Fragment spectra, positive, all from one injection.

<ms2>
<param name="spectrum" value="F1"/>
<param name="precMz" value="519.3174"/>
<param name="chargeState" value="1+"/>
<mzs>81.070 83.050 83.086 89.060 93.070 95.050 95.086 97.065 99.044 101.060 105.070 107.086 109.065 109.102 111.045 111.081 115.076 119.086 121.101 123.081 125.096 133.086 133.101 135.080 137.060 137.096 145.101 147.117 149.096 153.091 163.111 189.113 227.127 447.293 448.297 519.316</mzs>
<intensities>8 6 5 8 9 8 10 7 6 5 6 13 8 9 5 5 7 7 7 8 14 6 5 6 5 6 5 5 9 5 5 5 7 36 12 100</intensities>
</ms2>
By mass alone: 149.096 C10H13O+, 109.102 C8H13+, 107.086 C8H11+, 95.086 C7H11+, 93.070 C7H9+. No confident formula. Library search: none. Elutes at 4.0 min.

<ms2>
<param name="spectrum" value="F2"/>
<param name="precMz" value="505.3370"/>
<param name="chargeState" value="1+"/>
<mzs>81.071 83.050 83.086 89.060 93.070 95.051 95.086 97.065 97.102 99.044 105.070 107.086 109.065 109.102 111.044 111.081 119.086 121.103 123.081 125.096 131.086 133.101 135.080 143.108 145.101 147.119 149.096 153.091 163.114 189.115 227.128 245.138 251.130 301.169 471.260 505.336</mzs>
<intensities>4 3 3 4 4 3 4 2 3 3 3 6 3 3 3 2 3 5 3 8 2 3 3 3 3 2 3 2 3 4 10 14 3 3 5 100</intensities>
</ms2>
By mass alone: 107.086 C8H11+, 95.086 C7H11+, 93.070 C7H9+, 89.060 C4H9O2+, 81.071 C6H9+. Often a marker: 89.060 (polyethylene glycol unit); isomers are possible. No confident formula. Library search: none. Elutes at 4.0 min.

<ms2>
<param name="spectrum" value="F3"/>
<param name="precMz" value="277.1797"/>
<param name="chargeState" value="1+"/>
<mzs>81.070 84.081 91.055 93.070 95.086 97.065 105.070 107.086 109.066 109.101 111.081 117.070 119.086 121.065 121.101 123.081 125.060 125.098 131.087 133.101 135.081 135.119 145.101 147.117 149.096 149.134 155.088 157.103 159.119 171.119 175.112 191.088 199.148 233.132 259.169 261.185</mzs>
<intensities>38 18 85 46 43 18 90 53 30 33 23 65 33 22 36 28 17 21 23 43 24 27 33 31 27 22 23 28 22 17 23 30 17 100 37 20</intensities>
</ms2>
Neutral losses: H2O to 259.169. By mass alone: 117.070 C9H9+, 107.086 C8H11+, 105.070 C8H9+, 93.070 C7H9+, 91.055 C7H7+. Often a marker: 91.055 (benzyl or tropylium); isomers are possible. No confident formula. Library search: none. Elutes at 4.0 min.

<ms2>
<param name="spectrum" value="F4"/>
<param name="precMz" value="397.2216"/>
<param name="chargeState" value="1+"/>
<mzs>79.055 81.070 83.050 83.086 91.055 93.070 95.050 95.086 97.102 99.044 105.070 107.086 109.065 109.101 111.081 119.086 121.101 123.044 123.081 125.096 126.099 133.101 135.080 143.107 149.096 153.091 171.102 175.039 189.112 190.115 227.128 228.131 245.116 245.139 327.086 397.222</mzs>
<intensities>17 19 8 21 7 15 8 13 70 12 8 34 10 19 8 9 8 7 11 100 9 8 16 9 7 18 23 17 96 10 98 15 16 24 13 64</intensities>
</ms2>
Tentative composition C21H33O7+. Another ion of the same compound would help confirm this. Confidence 0.89. Elutes at 4.0 min.

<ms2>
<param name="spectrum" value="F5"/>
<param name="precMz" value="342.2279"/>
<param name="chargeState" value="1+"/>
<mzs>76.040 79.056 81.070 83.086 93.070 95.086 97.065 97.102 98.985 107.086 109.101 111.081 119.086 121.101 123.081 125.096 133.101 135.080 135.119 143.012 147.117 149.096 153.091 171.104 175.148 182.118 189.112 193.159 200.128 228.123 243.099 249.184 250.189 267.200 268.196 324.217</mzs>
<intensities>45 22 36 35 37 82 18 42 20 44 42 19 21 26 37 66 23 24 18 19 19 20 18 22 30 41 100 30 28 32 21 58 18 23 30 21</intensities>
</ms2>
Neutral losses: H2O to 324.217. Assigned ions: 249.184 C16H25O2+, 189.112 C9H17O4+, 95.086 C7H11+. A weak lead: FA 16:2;O2 amide of glycine, C18H31NO5, [M+H]+. Confidence 0.54. Elutes at 4.1 min.

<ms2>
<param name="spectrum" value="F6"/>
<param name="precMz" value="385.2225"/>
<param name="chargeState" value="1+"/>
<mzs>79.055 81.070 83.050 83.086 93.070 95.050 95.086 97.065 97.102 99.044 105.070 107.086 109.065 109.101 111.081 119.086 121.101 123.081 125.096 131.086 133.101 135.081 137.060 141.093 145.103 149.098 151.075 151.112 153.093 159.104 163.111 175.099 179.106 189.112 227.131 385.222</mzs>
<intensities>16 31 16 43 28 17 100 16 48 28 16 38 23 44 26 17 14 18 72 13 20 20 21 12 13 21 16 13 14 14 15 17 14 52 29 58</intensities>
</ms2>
Tentative composition C20H33O7+. Another ion of the same compound would help confirm this. Confidence 0.83. Elutes at 4.1 min.

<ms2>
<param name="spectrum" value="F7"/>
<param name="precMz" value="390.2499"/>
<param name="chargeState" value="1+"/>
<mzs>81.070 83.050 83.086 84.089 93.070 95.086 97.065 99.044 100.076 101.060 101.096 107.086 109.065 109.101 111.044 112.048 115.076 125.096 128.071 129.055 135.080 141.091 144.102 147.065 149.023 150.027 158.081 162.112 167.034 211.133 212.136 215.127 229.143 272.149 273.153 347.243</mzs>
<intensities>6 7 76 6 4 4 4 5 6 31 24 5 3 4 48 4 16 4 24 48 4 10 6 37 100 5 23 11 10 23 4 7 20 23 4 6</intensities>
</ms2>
By mass alone: 129.055 C6H9O3+, 128.071 C6H10NO2+, 111.044 C6H7O2+, 101.060 C5H9O2+, 83.086 C6H11+. No confident formula. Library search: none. Elutes at 4.1 min.

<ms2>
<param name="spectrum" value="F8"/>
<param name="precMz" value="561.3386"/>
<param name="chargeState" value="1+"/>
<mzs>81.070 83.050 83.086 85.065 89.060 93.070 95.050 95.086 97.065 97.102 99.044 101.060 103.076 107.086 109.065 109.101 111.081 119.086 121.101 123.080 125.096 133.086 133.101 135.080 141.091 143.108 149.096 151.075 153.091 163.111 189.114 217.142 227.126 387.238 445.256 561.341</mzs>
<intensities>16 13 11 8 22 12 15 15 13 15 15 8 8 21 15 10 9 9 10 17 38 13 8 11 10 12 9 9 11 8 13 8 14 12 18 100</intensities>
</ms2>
Likely formula C30H50O8 ([M+Na]+, ion C30H50NaO8+). Confidence 0.77. Elutes at 4.1 min.

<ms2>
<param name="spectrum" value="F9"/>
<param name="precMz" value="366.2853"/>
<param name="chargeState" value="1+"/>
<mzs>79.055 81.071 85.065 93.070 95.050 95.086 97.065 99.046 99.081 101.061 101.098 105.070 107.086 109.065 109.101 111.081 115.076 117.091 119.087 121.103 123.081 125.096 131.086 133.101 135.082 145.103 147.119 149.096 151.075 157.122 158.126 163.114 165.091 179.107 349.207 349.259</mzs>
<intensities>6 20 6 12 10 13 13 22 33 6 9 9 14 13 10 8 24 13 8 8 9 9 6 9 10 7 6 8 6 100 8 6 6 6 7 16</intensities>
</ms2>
Neutral losses: NH3 to 349.259. Assigned ions: 349.259 C18H37O6+, 157.122 C9H17O2+, 115.076 C6H11O2+, 107.086 C8H11+, 99.081 C6H11O+, 81.071 C6H9+. Likely formula C18H36O6 ([M+NH4]+, ion C18H40NO6+). Confidence 0.89. Elutes at 4.1 min.
Possible structures for C18H36O6 [M+NH4]+ (probability): 0.07 CC1COC(C)COC(C)COC(C)COC(C)COC(C)CO1 | 0.04 1,5,9,13,17,21-hexaoxacyclotetracosane, C1COCCCOCCCOCCCOCCCOCCCOC1 | 0.04 C=CCOCC(C)OCC(C)OCC(C)OCC(C)OCC(C)O | 0.85 not listed

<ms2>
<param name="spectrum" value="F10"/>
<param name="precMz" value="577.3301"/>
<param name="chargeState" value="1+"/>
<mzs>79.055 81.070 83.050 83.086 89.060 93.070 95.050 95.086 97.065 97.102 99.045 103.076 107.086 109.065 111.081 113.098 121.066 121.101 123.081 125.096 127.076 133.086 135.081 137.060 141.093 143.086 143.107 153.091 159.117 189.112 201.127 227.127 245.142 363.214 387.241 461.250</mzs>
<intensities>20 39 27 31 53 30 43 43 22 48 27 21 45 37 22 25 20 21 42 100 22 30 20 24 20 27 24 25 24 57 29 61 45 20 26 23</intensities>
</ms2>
By mass alone: 107.086 C8H11+, 97.102 C7H13+, 95.086 C7H11+, 95.050 C6H7O+, 89.060 C4H9O2+. Often a marker: 89.060 (polyethylene glycol unit); isomers are possible. No confident formula. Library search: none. Elutes at 4.1 min.

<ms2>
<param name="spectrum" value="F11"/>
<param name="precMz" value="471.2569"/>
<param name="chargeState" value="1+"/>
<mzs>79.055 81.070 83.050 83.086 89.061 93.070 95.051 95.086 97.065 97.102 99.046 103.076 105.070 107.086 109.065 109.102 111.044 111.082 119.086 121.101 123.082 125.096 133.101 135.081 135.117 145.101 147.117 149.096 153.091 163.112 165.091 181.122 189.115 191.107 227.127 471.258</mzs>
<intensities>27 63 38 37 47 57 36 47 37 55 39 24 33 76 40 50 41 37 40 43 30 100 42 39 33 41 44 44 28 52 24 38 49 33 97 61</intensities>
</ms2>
Main product ions: 227.127 C12H19O4+, 107.086 C8H11+, 93.070 C7H9+, 81.070 C6H9+. Tentative composition C24H39O9+. Confidence 0.88. Elutes at 4.2 min.

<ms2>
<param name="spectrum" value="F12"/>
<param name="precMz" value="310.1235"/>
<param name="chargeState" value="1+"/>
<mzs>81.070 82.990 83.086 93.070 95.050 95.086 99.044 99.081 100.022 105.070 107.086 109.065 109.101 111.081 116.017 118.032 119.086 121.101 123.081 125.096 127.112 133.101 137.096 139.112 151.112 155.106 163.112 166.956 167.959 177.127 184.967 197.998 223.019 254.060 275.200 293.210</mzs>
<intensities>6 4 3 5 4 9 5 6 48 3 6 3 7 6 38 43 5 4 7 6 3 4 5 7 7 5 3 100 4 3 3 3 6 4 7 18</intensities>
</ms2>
By mass alone: 151.112 C10H15O+, 139.112 C9H15O+, 109.101 C8H13+, 99.081 C6H11O+, 95.086 C7H11+. No confident formula. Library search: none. Elutes at 4.2 min.

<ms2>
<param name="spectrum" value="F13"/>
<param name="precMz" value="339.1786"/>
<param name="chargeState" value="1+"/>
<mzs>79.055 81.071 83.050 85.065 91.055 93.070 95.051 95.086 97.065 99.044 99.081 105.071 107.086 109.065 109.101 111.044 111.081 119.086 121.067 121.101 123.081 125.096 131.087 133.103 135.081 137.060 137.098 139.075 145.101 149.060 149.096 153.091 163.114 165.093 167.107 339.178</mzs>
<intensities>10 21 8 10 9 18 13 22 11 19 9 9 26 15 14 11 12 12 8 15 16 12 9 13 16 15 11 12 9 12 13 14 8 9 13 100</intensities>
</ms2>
Tentative composition C16H28NaO6+. Another ion of the same compound would help confirm this. Confidence 0.68. Elutes at 4.2 min.

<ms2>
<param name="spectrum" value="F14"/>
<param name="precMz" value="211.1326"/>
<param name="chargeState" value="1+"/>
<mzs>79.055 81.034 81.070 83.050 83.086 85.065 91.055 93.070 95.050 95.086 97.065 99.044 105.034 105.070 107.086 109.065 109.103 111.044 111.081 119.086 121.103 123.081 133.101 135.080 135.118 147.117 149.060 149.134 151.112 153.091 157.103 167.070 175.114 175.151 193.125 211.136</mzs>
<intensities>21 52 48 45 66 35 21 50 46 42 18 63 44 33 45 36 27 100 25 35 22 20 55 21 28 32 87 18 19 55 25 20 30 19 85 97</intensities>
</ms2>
Neutral losses: C2H4O2 to 151.112, CH2O2 + H2O to 147.117. By mass alone: 111.044 C6H7O2+, 99.044 C5H7O2+, 93.070 C7H9+, 83.086 C6H11+, 81.034 C5H5O+. No confident formula. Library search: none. Elutes at 4.2 min.

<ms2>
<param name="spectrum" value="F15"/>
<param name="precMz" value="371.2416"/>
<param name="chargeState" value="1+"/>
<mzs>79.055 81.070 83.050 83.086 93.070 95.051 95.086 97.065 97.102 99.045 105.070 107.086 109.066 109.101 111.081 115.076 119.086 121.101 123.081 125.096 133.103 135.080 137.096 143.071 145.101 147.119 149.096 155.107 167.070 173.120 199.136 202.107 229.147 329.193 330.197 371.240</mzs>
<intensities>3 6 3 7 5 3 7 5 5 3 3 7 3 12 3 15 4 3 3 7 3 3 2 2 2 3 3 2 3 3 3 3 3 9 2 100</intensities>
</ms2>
Tentative composition C18H36NaO6+. This scan alone may not settle the call. Confidence 0.78. Elutes at 4.2 min.

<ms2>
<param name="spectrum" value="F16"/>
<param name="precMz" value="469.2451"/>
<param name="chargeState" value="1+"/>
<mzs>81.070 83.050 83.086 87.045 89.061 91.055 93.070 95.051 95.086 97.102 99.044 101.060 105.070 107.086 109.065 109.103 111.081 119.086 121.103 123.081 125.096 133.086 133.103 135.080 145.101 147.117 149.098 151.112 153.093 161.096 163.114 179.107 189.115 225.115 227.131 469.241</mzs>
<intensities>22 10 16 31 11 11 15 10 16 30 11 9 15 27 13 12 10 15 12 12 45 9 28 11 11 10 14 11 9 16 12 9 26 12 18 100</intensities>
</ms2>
By mass alone: 161.096 C11H13O+, 107.086 C8H11+, 97.102 C7H13+, 87.045 C4H7O2+, 81.070 C6H9+. No confident formula. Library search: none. Elutes at 4.2 min.

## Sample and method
Source given for the study: environmental samples
Instrument: Q Exactive
Study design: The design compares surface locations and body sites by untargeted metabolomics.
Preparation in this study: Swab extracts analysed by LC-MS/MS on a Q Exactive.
Material: car surface swab
Study: MS Human habitat Group 3
Accession: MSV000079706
